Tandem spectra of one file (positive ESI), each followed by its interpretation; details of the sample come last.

MsmsSpectrum(title="S1", precursor_charge="1+", precursor=355.1881, mz=np.array([90.9773, 95.0867, 136.0628, 137.0615, 220.9378, 258.1597, 308.9034, 310.6798, 337.1770, 338.1808, 355.1879]), intensity=np.array([14, 3, 3, 9, 6, 6, 5, 3, 100, 30, 95]), label=["", "", "", "", "", "", "", "", "C20H26NaO3+", "", "precursor"])
Result: Likely formula C20H28O4 ([M+Na]+, ion C20H28NaO4+). This scan alone may not settle the call. RT 3.9 min.

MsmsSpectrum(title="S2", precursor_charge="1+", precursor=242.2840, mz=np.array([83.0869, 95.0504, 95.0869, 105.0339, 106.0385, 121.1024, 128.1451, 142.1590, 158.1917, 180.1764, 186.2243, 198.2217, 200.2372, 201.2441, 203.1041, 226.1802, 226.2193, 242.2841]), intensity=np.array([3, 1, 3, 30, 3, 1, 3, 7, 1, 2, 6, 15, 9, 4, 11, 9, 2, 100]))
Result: Ion formula C16H36N+; adduct and structure open. RT 3.8 min.

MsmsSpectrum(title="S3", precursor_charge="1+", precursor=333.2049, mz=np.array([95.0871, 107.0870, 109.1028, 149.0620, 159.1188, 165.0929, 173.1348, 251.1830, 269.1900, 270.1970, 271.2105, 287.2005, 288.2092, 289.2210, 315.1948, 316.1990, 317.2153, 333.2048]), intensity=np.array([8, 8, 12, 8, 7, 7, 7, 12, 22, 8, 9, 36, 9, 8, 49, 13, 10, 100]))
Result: Ion formula C20H29O4+; adduct and structure open. This scan alone may not settle the call. RT 4.1 min.

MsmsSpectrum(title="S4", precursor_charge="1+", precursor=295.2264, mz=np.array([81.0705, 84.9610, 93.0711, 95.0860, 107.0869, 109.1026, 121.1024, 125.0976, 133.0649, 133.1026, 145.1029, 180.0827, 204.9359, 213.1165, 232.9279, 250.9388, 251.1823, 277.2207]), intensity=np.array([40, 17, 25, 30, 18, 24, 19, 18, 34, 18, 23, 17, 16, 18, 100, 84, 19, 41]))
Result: Ion formula C18H31O3+; adduct and structure open. This scan alone may not settle the call. Some main peaks are unassigned, so the spectrum may be mixed. RT 3.8 min.

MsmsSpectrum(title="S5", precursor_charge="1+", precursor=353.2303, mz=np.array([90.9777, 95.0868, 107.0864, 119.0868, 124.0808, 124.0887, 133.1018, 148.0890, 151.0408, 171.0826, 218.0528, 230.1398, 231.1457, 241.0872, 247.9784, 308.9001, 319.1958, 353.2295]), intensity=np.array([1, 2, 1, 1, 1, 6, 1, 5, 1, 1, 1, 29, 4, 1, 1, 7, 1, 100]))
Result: Ion formula probably C18H34NaO5+. This spectrum alone may not be enough to confirm it. RT 3.8 min.

MsmsSpectrum(title="S6", precursor_charge="1+", precursor=500.3791, mz=np.array([101.0972, 105.0710, 109.1025, 115.0761, 117.0913, 118.0958, 119.0865, 137.0613, 140.0681, 151.0407, 175.0770, 175.1328, 176.1389, 233.1771, 483.3592]), intensity=np.array([3, 3, 4, 3, 100, 4, 4, 6, 41, 3, 7, 35, 4, 6, 5]), label=["", "", "", "", "C6H13O2+", "", "C9H11+", "", "", "", "", "C9H19O3+", "", "", ""])
Result: Tentatively PPG (8), CC(O)COC(C)COC(C)COC(C)COC(C)COC(C)COC(C)COC(C)CO (C24H50O9, [M+NH4]+). RT 3.9 min.
Possible structures for C24H50O9 [M+NH4]+ (probability): PPG (8), CC(O)COC(C)COC(C)COC(C)COC(C)COC(C)COC(C)COC(C)CO (0.63); other (0.37)

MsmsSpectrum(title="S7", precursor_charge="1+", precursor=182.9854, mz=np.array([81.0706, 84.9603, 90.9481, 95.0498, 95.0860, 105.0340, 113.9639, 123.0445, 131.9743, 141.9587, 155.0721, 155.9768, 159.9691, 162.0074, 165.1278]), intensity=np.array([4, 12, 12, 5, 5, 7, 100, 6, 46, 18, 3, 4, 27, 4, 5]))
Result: Likely inorganic or metal-containing ion. RT 4.1 min.

MsmsSpectrum(title="S8", precursor_charge="1+", precursor=313.1790, mz=np.array([95.0860, 105.0337, 145.0646, 149.0597, 157.1010, 159.0804, 160.0837, 161.0964, 185.0959, 211.1117, 251.1793, 252.1504, 267.1743, 268.1785, 269.1895, 297.1845, 313.1794]), intensity=np.array([3, 2, 4, 9, 7, 68, 10, 3, 10, 2, 3, 5, 9, 2, 6, 8, 100]), label=["C7H11+", "", "C10H9O+", "C9H9O2+", "C12H13+", "C11H11O+", "", "C11H13O+", "C13H13O+", "", "C19H23+", "", "C19H23O+", "", "C19H25O+", "", "precursor"])
Result: Likely formula C20H24O3 ([M+H]+, ion C20H25O3+). Likely class: Prenol lipids. RT 4.0 min.
Possible structures (probability): C=C(C)c1ccc2c(c1)C(=O)CC1C(C)(C(=O)O)CCCC21C as [M+H]+ (in silico) (0.09); 15-Hydroxy-7-oxodehydroabietic acid, CC(C)(O)c1ccc2c(c1)C(=O)CC1C(C)(C(=O)O)CCCC21C as [M+H-H2O]+ (0.08); other (0.83)

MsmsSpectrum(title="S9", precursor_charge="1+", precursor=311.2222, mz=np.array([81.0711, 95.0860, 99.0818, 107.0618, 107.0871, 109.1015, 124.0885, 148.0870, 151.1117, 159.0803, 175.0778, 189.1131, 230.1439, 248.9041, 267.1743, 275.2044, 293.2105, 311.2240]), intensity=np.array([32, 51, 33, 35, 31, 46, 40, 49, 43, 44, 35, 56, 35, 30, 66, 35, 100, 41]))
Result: Ion formula C18H31O4+; adduct and structure open. RT 4.1 min.

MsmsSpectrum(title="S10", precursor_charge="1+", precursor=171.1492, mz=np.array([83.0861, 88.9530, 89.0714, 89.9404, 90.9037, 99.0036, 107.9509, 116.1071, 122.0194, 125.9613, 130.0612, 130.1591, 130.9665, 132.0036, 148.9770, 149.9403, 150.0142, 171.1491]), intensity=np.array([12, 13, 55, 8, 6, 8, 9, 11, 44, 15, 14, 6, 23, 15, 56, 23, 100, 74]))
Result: Ion formula probably C9H19N2O+. This spectrum alone may not be enough to confirm it. Some main peaks are unassigned, so the spectrum may be mixed. RT 3.8 min.

MsmsSpectrum(title="S11", precursor_charge="1+", precursor=365.1692, mz=np.array([90.9778, 93.0710, 95.0868, 107.0868, 121.0649, 140.0683, 146.9816, 164.9948, 179.1071, 200.2397, 206.9311, 247.0739, 265.0810, 266.0858, 307.1573, 321.1476, 349.2039, 365.1707]), intensity=np.array([4, 2, 2, 3, 15, 19, 26, 3, 2, 6, 2, 13, 34, 2, 7, 4, 2, 100]), label=["", "C7H9+", "", "", "C8H9O+", "", "C2H5NaO4P+", "", "C11H15O2+", "", "", "", "C8H19NaO6P+", "", "", "", "", "precursor"])
Result: Likely bis(2-butoxyethyl) 2-hydroxyethyl phosphate, CCCCOCCOP(=O)(OCCO)OCCOCCCC (C14H31O7P, [M+Na]+). Likely class: Organic phosphoric acids and derivatives. RT 4.1 min.
Possible structures for C14H31O7P [M+Na]+ (probability): bis(2-butoxyethyl) 2-hydroxyethyl phosphate, CCCCOCCOP(=O)(OCCO)OCCOCCCC (0.71); other (0.29)

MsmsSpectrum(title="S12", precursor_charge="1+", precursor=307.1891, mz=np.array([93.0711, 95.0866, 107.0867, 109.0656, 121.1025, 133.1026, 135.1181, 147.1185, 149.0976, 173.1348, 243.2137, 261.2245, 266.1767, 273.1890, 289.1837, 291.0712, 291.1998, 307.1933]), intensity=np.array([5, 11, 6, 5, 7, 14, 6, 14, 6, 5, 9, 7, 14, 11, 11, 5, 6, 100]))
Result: Small ions: 109.0656 C7H9O+, 95.0866 C7H11+. Formula: undetermined. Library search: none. RT 3.7 min.

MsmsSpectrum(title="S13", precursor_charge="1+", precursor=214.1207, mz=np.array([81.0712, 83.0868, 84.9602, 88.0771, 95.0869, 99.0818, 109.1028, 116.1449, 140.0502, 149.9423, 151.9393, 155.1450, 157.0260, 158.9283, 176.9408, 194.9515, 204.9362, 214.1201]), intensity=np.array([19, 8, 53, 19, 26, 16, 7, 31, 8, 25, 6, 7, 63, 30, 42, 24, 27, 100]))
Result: Ion formula C12H17NNaO+; adduct and structure open. Another ion of the same compound would help confirm this. RT 3.8 min.

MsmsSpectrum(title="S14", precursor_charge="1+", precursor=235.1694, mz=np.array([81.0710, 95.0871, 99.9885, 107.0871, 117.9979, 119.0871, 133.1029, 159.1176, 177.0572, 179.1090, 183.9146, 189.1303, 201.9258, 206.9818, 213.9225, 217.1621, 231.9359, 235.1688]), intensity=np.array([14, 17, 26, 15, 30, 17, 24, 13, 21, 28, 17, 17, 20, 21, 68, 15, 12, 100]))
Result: Ion formula C15H23O2+; adduct and structure open. Some main peaks are unassigned, so the spectrum may be mixed. RT 3.8 min.

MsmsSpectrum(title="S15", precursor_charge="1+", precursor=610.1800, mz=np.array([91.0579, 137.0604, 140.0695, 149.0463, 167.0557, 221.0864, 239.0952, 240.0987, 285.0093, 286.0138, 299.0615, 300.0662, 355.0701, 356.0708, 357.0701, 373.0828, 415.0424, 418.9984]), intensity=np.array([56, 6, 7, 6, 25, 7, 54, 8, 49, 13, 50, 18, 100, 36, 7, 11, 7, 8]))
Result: Likely siloxane background ion. RT 3.8 min.

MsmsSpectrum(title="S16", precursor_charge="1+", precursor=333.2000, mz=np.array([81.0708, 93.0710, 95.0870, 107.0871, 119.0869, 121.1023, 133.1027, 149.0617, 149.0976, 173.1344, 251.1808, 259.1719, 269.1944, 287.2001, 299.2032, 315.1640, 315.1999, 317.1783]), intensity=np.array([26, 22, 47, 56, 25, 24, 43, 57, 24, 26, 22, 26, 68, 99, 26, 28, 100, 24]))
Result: Small ions: 81.0708 C6H9+. Formula: undetermined. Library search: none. RT 3.8 min.

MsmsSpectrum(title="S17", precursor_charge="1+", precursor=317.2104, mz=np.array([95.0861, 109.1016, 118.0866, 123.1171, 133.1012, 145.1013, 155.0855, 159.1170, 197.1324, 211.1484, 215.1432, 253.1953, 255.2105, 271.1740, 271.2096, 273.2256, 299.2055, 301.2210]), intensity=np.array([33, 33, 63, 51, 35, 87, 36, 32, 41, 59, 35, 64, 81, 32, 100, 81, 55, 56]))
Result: Losses from the precursor: CH2O2 + H2O to 253.1953. Small ions: 159.1170 C12H15+, 155.0855 C12H11+, 145.1013 C11H13+, 133.1012 C10H13+, 123.1171 C9H15+, 109.1016 C8H13+, 95.0861 C7H11+. Formula: undetermined. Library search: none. RT 3.9 min.

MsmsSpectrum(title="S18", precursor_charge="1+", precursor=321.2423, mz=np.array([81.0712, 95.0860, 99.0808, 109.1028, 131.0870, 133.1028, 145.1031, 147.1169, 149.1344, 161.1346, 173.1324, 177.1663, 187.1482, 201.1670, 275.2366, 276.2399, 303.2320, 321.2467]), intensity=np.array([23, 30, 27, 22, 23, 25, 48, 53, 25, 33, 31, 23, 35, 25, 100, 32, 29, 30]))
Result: Losses from the precursor: H2O to 303.2320, CH2O2 to 275.2366. Small ions: 173.1324 C13H17+, 147.1169 C11H15+, 99.0808 C6H11O+, 95.0860 C7H11+. Formula: undetermined. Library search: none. RT 3.8 min.

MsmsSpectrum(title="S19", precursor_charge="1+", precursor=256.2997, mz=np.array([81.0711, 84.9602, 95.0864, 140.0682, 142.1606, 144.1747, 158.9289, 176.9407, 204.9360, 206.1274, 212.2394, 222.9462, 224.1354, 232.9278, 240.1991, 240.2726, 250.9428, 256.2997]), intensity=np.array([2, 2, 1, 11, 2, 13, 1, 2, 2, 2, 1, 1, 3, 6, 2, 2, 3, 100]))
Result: Ion formula C17H38N+; adduct and structure open. This scan alone may not settle the call. RT 4.1 min.

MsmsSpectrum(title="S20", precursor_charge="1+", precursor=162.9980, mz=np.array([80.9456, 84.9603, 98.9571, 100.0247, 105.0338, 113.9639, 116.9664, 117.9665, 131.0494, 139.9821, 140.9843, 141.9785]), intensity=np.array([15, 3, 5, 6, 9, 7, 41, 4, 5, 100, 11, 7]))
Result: Likely inorganic or metal-containing ion. RT 3.8 min.

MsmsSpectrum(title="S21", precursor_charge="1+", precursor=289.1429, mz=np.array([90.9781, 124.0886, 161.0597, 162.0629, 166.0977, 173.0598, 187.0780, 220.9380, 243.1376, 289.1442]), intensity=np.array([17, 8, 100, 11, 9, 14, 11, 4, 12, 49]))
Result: Losses from the precursor: CH2O2 to 243.1376. Candidate ion formulas, none certain: C17H21O4+ (score 0.86, explains 40%). Top candidate: [M+H]+ of C17H20O4. If C17H21O4+: fragments: 243.1376 C16H19O2+, 173.0598 C11H9O2+, 161.0597 C10H9O2+. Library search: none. RT 3.8 min.

MsmsSpectrum(title="S22", precursor_charge="1+", precursor=331.1893, mz=np.array([81.0709, 95.0869, 124.0887, 147.0824, 149.0597, 207.1270, 211.1113, 245.1576, 267.1741, 268.1778, 269.1906, 279.2353, 287.2057, 291.1632, 311.1501, 313.1798, 314.1887, 315.2003]), intensity=np.array([11, 17, 13, 15, 45, 14, 30, 16, 100, 19, 22, 11, 15, 11, 32, 60, 18, 14]), label=["C6H9+", "", "", "", "C9H9O2+", "", "C15H15O+", "", "C19H23O+", "", "C19H25O+", "", "", "", "", "C20H25O3+", "C20H26O3+•", ""])
Result: Ion formula C20H27O4+; adduct and structure open. This scan alone may not settle the call. RT 3.8 min.

MsmsSpectrum(title="S23", precursor_charge="1+", precursor=347.1840, mz=np.array([80.9491, 93.0712, 95.0867, 163.0771, 201.0908, 202.0972, 213.0934, 227.1097, 241.1620, 283.1692, 285.1840, 301.1792, 303.1995, 329.1384, 329.1743, 330.1778, 331.1896, 347.1890]), intensity=np.array([4, 4, 4, 4, 34, 6, 4, 5, 5, 11, 11, 11, 5, 5, 100, 27, 7, 28]), label=["", "", "", "", "C13H13O2+", "", "", "", "", "C19H23O2+", "", "C19H25O3+", "", "", "C20H25O4+", "", "", "precursor"])
Result: Ion formula probably C20H27O5+. This scan alone may not settle the call. RT 3.9 min.

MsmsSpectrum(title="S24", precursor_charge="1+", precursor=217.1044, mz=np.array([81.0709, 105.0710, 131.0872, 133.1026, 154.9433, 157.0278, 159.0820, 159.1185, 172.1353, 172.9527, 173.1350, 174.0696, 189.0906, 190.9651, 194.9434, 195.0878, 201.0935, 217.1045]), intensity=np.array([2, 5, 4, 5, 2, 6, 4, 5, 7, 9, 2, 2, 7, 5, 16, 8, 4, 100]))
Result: Formula: undetermined. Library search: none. RT 3.9 min.

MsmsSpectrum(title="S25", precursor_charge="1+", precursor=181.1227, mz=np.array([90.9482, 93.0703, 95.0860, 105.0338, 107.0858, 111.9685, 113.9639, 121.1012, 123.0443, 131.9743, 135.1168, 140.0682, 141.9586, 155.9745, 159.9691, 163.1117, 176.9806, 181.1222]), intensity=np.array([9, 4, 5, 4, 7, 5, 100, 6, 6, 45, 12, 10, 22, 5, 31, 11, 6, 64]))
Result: Ion formula C11H17O2+; adduct and structure open. This scan alone may not settle the call. Some main peaks are unassigned, so the spectrum may be mixed. RT 3.9 min.

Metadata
Source given for the study: Homo sapiens
Instrument: Q Exactive
Preparation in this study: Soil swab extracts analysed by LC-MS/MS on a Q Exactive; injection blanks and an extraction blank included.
Health: post rupture
Material: soil beneath corpse left hip
Treatment: corpse decomposition
Setting: pine forest
Time: 8 days since placement
Data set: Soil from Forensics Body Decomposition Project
